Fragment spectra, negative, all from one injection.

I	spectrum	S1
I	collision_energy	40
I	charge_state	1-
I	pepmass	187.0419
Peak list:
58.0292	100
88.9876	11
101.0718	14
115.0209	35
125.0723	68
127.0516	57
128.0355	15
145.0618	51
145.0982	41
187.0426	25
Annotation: No formula scored well. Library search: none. The spectrum may be mixed. Retention 1.3 min.

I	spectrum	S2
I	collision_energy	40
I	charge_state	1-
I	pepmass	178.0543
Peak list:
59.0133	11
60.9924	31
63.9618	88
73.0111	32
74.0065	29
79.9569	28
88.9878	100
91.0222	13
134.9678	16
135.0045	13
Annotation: C6H12NO3S-; most likely C6H13NO3S as [M-H]-. No structure assigned. Likely class: Carboxylic acids and derivatives. Retention 1.3 min.
Structure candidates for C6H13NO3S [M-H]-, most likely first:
- S-Propylcysteine sulphoxide, CCC[S+]([O-])CC(N)C(=O)O 0.10
- something else 0.90
Peaks:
- m/z 59.0133 C2H3O2- (loss of C4H9NOS)
- m/z 60.9924 CHO3- (loss of C5H11NS)
- m/z 73.0111 C3H5S- (loss of C3H7NO3)
- m/z 74.0065 C2H4NS- (loss of C4H8O3)
- m/z 91.0222 C3H7OS- (loss of C3H5NO2)

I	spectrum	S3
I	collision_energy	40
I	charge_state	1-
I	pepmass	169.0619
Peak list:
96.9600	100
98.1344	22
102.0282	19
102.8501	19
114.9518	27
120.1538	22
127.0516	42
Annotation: Tentative composition C7H9N2O3-. Some main peaks are unassigned, so the spectrum may be mixed. Retention 1.3 min.

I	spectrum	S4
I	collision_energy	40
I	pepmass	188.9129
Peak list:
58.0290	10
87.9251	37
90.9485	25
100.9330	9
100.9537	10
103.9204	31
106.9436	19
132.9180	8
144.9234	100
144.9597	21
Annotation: Reads as inorganic or metal-containing ion. Retention 1.3 min.

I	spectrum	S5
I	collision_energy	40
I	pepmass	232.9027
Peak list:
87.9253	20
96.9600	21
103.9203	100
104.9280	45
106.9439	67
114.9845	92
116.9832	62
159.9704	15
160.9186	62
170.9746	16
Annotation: Reads as inorganic or metal-containing ion. The spectrum may be mixed. Retention 1.3 min.

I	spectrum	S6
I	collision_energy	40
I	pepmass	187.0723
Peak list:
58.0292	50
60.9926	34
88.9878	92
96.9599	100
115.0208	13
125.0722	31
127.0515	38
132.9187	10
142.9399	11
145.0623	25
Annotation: Ion formula C7H11N2O4-; adduct and structure open. Likely class: Carboxylic acids and derivatives. The spectrum may be mixed. Retention 1.4 min.
Peaks:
- m/z 58.0292 C2H4NO- (loss of C5H7NO3)
- m/z 60.9926 CHO3- (loss of C6H10N2O)
- m/z 88.9878 C2HO4- (loss of C5H10N2)
- m/z 125.0722 C6H9N2O- (loss of CH2O3)
- m/z 127.0515 C5H7N2O2- (loss of C2H4O2)
- m/z 145.0623 C5H9N2O3- (loss of C2H2O)

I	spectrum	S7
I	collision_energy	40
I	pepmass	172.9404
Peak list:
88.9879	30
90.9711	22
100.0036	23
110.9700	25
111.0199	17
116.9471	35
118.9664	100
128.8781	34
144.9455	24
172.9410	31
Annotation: Reads as inorganic or metal-containing ion. Retention 1.4 min.

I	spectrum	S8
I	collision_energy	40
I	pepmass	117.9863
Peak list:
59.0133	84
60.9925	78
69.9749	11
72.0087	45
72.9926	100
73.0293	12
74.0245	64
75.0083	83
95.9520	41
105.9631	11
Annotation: Ion formula C3HO5-; adduct and structure open. The selected precursor is its M+1 isotope peak. Retention 1.4 min.

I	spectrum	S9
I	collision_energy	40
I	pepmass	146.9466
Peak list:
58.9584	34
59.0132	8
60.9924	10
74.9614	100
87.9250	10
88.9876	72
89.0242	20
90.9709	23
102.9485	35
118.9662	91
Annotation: Reads as inorganic or metal-containing ion. The spectrum may be mixed. Retention 1.4 min.

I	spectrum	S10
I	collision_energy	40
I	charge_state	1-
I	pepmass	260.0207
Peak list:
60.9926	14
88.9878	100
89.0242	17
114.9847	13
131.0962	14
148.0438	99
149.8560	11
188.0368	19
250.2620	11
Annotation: C7H11NNaO6S-; most likely C6H11NO4S as [M-H+HCOONa]-. No structure assigned. This ion alone may not settle the call. Retention 1.4 min.
Peaks:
- m/z 60.9926 CHO3- (loss of C6H10NNaO3S)
- m/z 88.9878 C2HO4- (loss of C5H10NNaO2S)
- m/z 89.0242 C3H5O3- (loss of C4H6NNaO3S)
- m/z 148.0438 C5H10NO2S- (loss of C2HNaO4)
- m/z 188.0368 C5H11NNaO3S- (loss of C2O3)

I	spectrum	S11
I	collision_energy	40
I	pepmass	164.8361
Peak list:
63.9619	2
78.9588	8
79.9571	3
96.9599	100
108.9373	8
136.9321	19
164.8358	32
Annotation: Reads as inorganic or metal-containing ion. The spectrum may be mixed. Retention 1.4 min.

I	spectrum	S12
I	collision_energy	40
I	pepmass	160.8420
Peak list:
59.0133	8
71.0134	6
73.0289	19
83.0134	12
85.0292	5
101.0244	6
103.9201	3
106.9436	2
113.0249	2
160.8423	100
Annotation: No formula scored well. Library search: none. Retention 1.4 min.

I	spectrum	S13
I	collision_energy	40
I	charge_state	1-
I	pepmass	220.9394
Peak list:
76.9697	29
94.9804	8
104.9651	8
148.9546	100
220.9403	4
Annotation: Reads as inorganic or metal-containing ion. Retention 1.4 min.

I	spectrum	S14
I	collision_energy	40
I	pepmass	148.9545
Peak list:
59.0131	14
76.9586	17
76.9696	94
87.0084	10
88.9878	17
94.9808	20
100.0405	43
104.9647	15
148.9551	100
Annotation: Reads as inorganic or metal-containing ion. The spectrum may be mixed. Retention 1.4 min.

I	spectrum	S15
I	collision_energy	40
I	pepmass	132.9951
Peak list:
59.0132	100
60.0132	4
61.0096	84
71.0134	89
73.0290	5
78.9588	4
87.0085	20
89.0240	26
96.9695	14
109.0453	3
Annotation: No formula scored well. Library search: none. The spectrum may be mixed. Retention 1.4 min.

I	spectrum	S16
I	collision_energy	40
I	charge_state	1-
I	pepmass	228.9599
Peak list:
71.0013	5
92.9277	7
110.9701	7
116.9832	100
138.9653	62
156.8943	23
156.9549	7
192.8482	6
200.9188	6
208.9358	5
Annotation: Reads as inorganic or metal-containing ion. Retention 1.4 min.

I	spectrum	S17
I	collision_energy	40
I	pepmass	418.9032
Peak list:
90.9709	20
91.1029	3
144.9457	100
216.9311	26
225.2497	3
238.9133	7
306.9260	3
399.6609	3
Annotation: Reads as inorganic or metal-containing ion. Retention 1.4 min.

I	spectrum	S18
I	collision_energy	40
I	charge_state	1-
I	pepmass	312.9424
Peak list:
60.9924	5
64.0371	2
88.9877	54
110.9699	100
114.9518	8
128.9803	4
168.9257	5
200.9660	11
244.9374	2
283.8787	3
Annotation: Reads as inorganic or metal-containing ion. Retention 1.4 min.

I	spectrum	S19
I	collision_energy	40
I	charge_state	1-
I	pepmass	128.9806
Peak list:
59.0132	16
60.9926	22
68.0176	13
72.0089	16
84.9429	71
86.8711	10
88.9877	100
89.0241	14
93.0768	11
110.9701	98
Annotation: Precursor loses H2O to 110.9701. No formula scored well. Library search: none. The spectrum may be mixed. Retention 1.4 min.

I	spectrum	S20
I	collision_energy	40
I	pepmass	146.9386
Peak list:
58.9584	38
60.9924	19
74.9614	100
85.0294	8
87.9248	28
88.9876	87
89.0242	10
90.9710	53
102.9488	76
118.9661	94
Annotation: Reads as inorganic or metal-containing ion. The spectrum may be mixed. Retention 1.5 min.

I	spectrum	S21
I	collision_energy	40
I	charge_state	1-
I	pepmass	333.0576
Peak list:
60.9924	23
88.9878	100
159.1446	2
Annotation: Reads as inorganic or metal-containing ion. Retention 1.5 min.

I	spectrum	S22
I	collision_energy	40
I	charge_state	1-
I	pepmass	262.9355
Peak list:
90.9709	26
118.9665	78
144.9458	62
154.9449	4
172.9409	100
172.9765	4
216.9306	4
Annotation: Reads as inorganic or metal-containing ion. Retention 1.5 min.

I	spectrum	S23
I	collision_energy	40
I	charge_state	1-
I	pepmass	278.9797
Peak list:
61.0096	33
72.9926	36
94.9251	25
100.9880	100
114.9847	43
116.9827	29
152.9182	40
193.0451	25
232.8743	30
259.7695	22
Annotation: Reads as inorganic or metal-containing ion. Retention 1.5 min.

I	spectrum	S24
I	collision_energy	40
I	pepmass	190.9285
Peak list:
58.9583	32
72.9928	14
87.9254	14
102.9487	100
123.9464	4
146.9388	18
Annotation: Reads as inorganic or metal-containing ion. Retention 1.5 min.

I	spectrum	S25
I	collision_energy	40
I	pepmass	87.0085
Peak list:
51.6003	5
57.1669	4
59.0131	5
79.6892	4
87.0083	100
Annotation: Ion formula C3H3O3-; adduct and structure open. This ion alone may not settle the call. Retention 1.5 min.

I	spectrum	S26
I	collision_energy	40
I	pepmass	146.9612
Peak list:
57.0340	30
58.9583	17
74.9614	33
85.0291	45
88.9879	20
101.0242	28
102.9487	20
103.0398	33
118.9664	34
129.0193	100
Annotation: Reads as inorganic or metal-containing ion. This scan alone may not settle the call. The spectrum may be mixed. Retention 1.6 min.

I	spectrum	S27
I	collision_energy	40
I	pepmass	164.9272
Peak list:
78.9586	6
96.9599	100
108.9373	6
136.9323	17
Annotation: Reads as inorganic or metal-containing ion. The spectrum may be mixed. Retention 1.6 min.

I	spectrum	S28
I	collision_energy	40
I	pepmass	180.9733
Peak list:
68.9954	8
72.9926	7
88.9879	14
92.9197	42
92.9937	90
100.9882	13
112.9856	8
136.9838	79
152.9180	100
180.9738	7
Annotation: Reads as inorganic or metal-containing ion. Retention 1.6 min.

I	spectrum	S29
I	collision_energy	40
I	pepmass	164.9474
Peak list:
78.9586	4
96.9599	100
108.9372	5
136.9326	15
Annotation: Reads as inorganic or metal-containing ion. The spectrum may be mixed. Retention 1.6 min.

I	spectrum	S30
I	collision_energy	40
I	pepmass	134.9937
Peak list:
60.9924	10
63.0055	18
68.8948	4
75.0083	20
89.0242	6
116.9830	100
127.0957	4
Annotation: Tentative composition C3H3O6-. Retention 1.6 min.
Peaks:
- m/z 60.9924 CHO3- (loss of C2H2O3)
- m/z 116.9830 C3HO5- (loss of H2O)

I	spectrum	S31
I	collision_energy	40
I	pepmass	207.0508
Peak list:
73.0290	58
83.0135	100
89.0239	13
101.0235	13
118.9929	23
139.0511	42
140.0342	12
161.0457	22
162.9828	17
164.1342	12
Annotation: Ion formula C7H11O7-; adduct and structure open. This scan alone may not settle the call. Retention 1.6 min.
Peaks:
- m/z 73.0290 C3H5O2- (loss of C4H6O5)
- m/z 83.0135 C4H3O2- (loss of C3H8O5)
- m/z 89.0239 C3H5O3- (loss of C4H6O4)
- m/z 101.0235 C4H5O3- (loss of C3H6O4)
- m/z 161.0457 C6H9O5- (loss of CH2O2)

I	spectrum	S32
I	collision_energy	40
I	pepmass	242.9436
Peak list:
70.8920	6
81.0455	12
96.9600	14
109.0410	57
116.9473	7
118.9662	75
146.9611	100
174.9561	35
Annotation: Reads as inorganic or metal-containing ion. Retention 1.6 min.

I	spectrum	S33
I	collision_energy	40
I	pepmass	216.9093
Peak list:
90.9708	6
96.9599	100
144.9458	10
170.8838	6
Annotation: Reads as inorganic or metal-containing ion. Retention 1.6 min.

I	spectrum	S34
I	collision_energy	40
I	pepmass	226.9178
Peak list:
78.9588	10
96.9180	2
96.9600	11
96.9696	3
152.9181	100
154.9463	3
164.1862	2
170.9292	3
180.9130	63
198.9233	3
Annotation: Reads as inorganic or metal-containing ion. Retention 1.6 min.

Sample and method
Sample origin: Canis lupus familiaris
MS platform: Thermo Q Exactive Orbitrap
Sample: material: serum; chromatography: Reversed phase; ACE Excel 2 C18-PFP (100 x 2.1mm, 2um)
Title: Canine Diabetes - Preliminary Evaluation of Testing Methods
